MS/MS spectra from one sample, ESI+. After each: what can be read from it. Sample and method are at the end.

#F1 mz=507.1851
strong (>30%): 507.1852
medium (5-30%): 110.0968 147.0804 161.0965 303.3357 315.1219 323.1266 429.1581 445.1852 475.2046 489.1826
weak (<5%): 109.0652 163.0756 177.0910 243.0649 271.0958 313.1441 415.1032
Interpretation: Best ion formula, uncertain: C23H32NaO11+. This scan alone may not settle the call. (p = 0.65). Observed at 7.8 min.
Fragment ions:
- 507.1852 = precursor
- 445.1852 = C22H30NaO8+ (loss of CH2O3)
- 323.1266 = C18H20NaO4+
- 315.1219 = C16H20NaO5+
- 313.1441 = C19H21O4+
- 271.0958 = C14H16NaO4+
- 177.0910 = C11H13O2+
- 163.0756 = C10H11O2+
- 161.0965 = C11H13O+
- 147.0804 = C10H11O+
- 109.0652 = C7H9O+

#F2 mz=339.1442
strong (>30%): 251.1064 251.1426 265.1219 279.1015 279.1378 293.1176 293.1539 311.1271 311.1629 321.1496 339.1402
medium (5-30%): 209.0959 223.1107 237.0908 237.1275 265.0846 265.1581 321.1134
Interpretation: The ion is C17H23O7+. This ion alone may not settle the call. Observed at 7.8 min.

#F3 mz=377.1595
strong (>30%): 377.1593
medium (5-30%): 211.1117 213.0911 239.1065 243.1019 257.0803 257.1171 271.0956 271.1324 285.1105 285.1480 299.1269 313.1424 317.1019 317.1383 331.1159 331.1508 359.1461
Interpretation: The ion is C20H25O7+. This scan alone may not settle the call. (p = 0.97). Observed at 7.9 min.
Fragment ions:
- 377.1593 = precursor
- 317.1383 = C18H21O5+ (loss of C2H4O2)
- 317.1019 = C17H17O6+ (loss of C3H8O)
- 257.1171 = C16H17O3+
- 243.1019 = C15H15O3+
- 239.1065 = C16H15O2+
- 213.0911 = C14H13O2+
- 211.1117 = C15H15O+

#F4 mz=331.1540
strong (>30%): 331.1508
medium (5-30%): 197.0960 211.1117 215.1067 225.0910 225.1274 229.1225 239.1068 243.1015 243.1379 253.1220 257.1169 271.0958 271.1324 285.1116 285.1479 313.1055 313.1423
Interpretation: No formula scored well. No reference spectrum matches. Observed at 7.8 min.

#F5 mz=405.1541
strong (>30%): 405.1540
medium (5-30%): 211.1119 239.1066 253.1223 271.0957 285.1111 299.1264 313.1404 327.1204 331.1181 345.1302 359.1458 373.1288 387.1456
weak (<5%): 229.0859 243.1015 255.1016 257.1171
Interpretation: Likely formula C21H24O8 ([M+H]+, ion C21H25O8+). (p = 0.80). Observed at 7.7 min.
Fragment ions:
- 405.1540 = precursor
- 387.1456 = C21H23O7+ (loss of H2O)
- 373.1288 = C20H21O7+ (loss of CH4O)
- 331.1181 = C18H19O6+ (loss of C3H6O2)
- 257.1171 = C16H17O3+
- 255.1016 = C16H15O3+
- 253.1223 = C17H17O2+
- 243.1015 = C15H15O3+
- 239.1066 = C16H15O2+
- 229.0859 = C14H13O3+
- 211.1119 = C15H15O+

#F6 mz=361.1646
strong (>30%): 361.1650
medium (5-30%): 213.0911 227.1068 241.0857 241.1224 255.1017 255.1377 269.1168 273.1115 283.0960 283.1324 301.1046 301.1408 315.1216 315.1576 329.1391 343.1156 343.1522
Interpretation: The ion is C20H25O6+. This scan alone may not settle the call. Observed at 7.9 min.

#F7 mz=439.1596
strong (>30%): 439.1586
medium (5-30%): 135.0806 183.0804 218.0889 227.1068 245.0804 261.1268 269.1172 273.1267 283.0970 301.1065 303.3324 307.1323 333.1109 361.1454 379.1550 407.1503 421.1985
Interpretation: By mass alone: 135.0806 C9H11O+. No formula scored well. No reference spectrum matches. Observed at 7.7 min.

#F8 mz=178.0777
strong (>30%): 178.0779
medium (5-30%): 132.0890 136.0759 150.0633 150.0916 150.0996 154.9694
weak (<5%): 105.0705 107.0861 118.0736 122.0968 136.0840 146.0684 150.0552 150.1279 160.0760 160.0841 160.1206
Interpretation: No formula scored well. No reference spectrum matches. Observed at 7.7 min.

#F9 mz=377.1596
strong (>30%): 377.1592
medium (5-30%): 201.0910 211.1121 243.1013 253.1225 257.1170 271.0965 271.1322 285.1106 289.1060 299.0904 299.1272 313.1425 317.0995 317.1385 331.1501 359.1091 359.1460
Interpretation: The ion is C20H25O7+. This scan alone may not settle the call. (p = 0.97). Observed at 7.8 min.
Fragment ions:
- 377.1592 = precursor
- 317.1385 = C18H21O5+ (loss of C2H4O2)
- 271.0965 = C16H15O4+
- 253.1225 = C17H17O2+
- 211.1121 = C15H15O+
- 201.0910 = C13H13O2+

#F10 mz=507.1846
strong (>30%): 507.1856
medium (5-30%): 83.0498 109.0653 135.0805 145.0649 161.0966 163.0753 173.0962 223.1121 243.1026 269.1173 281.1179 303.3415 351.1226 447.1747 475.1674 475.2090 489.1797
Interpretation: Best ion formula, uncertain: C23H32NaO11+. This scan alone may not settle the call. (p = 0.73). Observed at 7.7 min.
Fragment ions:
- 507.1856 = precursor
- 351.1226 = C21H19O5+
- 269.1173 = C17H17O3+
- 243.1026 = C15H15O3+
- 223.1121 = C16H15O+
- 173.0962 = C12H13O+
- 163.0753 = C10H11O2+
- 161.0966 = C11H13O+
- 145.0649 = C10H9O+
- 135.0805 = C9H11O+
- 109.0653 = C7H9O+
- 83.0498 = C5H7O+

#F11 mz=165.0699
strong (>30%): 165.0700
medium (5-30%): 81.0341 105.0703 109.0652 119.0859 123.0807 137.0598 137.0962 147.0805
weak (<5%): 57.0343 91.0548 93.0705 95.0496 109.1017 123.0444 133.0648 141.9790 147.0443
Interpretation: By mass alone: 91.0548 C7H7+, 57.0343 C3H5O+. No formula scored well. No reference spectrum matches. Observed at 7.6 min.

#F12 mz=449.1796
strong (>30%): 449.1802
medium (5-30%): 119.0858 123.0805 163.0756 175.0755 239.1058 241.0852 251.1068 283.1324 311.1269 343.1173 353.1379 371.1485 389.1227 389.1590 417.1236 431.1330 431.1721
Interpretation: Best ion formula, uncertain: C23H29O9+. Observed at 7.7 min.

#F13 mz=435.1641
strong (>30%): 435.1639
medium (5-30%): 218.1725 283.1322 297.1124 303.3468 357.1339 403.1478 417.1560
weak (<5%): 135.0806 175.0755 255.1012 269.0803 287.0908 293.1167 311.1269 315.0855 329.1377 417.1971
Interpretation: Best ion formula, uncertain: C22H27O9+. Observed at 7.7 min.

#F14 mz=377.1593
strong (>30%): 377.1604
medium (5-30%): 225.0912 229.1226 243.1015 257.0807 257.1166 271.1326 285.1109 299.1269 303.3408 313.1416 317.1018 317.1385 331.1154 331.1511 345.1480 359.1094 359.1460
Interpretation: The ion is C20H25O7+. This scan alone may not settle the call. (p = 0.97). Observed at 7.7 min.
Fragment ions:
- 377.1604 = precursor
- 317.1385 = C18H21O5+ (loss of C2H4O2)
- 317.1018 = C17H17O6+ (loss of C3H8O)
- 257.0807 = C15H13O4+
- 243.1015 = C15H15O3+
- 229.1226 = C15H17O2+
- 225.0912 = C15H13O2+

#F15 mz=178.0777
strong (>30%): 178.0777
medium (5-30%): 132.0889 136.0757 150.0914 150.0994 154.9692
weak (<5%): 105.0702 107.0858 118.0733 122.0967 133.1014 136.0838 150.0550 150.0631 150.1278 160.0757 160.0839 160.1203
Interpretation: No formula scored well. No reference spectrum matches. Observed at 7.8 min.

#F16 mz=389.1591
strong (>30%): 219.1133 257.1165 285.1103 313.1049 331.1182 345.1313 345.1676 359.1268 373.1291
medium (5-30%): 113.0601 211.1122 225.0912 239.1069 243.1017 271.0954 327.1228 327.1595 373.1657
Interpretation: Reads as metal adduct ion. (p = 0.68). Observed at 7.7 min.

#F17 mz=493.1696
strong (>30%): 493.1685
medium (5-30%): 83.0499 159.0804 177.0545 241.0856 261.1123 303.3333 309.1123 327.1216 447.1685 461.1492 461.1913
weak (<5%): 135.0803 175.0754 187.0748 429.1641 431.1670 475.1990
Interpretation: By mass alone: 83.0499 C5H7O+. No formula scored well. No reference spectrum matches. Observed at 7.7 min.

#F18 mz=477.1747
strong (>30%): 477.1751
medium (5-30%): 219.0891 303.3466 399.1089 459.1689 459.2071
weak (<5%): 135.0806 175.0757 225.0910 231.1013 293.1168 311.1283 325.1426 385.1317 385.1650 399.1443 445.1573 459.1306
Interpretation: Best ion formula, uncertain: C24H29O10+. Observed at 7.7 min.

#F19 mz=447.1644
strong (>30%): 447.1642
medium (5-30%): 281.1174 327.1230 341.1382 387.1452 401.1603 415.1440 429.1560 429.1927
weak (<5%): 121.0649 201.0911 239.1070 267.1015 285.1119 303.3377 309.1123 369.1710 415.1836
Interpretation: Likely formula C23H26O9 ([M+H]+, ion C23H27O9+). (p = 0.83). Observed at 7.8 min.
Fragment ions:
- 447.1642 = precursor
- 429.1560 = C23H25O8+ (loss of H2O)
- 401.1603 = C22H25O7+ (loss of CH2O2)
- 387.1452 = C21H23O7+ (loss of C2H4O2)
- 369.1710 = C22H25O5+ (loss of CH2O4)
- 341.1382 = C20H21O5+
- 327.1230 = C19H19O5+
- 309.1123 = C19H17O4+
- 281.1174 = C18H17O3+
- 267.1015 = C17H15O3+
- 239.1070 = C16H15O2+
- 201.0911 = C13H13O2+
- 121.0649 = C8H9O+

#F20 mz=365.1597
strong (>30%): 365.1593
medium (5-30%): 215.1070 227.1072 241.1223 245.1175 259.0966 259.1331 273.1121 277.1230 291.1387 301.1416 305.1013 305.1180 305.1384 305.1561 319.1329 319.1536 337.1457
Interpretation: Likely formula C19H24O7 ([M+H]+, ion C19H25O7+). (p = 0.73). Observed at 7.8 min.
Fragment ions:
- 365.1593 = precursor
- 305.1384 = C17H21O5+ (loss of C2H4O2)
- 273.1121 = C16H17O4+ (loss of C3H8O3)
- 259.1331 = C16H19O3+
- 259.0966 = C15H15O4+
- 245.1175 = C15H17O3+
- 241.1223 = C16H17O2+
- 227.1072 = C15H15O2+
- 215.1070 = C14H15O2+

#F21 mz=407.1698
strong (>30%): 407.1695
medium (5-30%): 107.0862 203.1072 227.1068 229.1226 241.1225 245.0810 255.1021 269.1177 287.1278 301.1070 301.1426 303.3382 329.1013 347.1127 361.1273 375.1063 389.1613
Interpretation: Likely formula C21H26O8 ([M+H]+, ion C21H27O8+). (p = 0.80). Observed at 7.8 min.
Fragment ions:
- 407.1695 = precursor
- 389.1613 = C21H25O7+ (loss of H2O)
- 347.1127 = C18H19O7+ (loss of C3H8O)
- 301.1070 = C17H17O5+
- 287.1278 = C17H19O4+
- 269.1177 = C17H17O3+
- 255.1021 = C16H15O3+
- 245.0810 = C14H13O4+
- 241.1225 = C16H17O2+
- 229.1226 = C15H17O2+
- 227.1068 = C15H15O2+
- 203.1072 = C13H15O2+
- 107.0862 = C8H11+
Ranked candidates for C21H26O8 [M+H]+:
- Ailantinol A, COC(=O)C(C)C1CC(=O)OC2CC3C(C)=CC(=O)C(O)C3(C)C3C(=O)OCC213, p=0.32
- COC(=O)C1C2C=CC(C1C(=O)OC)C1C3CC(C(C(=O)OC)C3C(=O)OC)C21, p=0.03
- something else, p=0.65

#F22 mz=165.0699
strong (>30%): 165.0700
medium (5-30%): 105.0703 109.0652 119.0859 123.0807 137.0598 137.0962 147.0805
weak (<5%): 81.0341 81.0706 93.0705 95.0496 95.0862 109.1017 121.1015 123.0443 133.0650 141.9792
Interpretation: No formula scored well. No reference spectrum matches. Observed at 7.7 min.

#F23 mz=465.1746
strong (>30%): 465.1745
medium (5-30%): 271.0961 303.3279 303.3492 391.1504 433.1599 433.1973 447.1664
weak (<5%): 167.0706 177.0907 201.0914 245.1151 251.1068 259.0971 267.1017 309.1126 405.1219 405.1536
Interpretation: Best ion formula, uncertain: C23H29O10+. (p = 0.54). Observed at 7.8 min.
Fragment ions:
- 465.1745 = precursor
- 447.1664 = C23H27O9+ (loss of H2O)
- 267.1017 = C17H15O3+
- 259.0971 = C15H15O4+
- 251.1068 = C17H15O2+
- 201.0914 = C13H13O2+
- 177.0907 = C11H13O2+
- 167.0706 = C9H11O3+

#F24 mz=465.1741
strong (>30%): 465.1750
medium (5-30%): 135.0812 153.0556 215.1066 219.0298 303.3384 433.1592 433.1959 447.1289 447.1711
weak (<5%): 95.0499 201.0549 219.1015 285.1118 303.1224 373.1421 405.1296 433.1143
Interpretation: Precursor loses C6H10O5 to 303.1224, C6H12O6 to 285.1118. By mass alone: 153.0556 C8H9O3+, 135.0812 C9H11O+, 95.0499 C6H7O+. No formula scored well. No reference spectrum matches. Observed at 7.7 min.

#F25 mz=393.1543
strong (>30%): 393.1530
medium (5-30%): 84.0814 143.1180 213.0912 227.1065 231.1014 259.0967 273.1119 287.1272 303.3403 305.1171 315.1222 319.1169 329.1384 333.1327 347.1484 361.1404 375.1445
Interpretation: Precursor loses H2O to 375.1445, CH2O2 + H2O to 329.1384, C6H10O5 to 231.1014, C6H12O6 to 213.0912. By mass alone: 143.1180 C7H15N2O+, 84.0814 C5H10N+. No formula scored well. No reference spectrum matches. Observed at 7.7 min.

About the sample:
Listed for the study as a whole: Synechococcus, environmental samples
Mass spectrometer: Orbitrap QExactive HF
Preparation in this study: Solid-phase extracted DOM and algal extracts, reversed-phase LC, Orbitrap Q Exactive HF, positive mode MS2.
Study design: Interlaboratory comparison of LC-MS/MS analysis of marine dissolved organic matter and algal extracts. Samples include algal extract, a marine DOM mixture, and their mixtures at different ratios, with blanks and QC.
Material: mixture of algal extract and marine DOM
Title: DOM Interlab-LCMS 2021 - lab15
Keywords: DOM, Interlab Study
Repository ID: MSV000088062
